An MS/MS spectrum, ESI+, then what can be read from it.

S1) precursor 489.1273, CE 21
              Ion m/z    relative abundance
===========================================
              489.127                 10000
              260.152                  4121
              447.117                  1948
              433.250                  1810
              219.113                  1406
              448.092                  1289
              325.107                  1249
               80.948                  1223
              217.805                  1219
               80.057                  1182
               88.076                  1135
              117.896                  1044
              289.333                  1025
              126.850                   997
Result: Losses from the precursor: C2H2O to 447.117. Formula: undetermined. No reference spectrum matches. Eluted at 4.8 min.

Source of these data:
Sample origin: Homo sapiens; human cytomegalovirus
Mass spectrometer: Thermo Orbitrap Exploris 240
Run details: time: 72 hours post infection; dose: 100 ug/mL; material: cultured primary fibroblast cells; strain: primary human foreskin fibroblasts (HFF); method: positive mode, reversed phase C18; treatment: HCMV infection with phosphonoacetic acid
Project: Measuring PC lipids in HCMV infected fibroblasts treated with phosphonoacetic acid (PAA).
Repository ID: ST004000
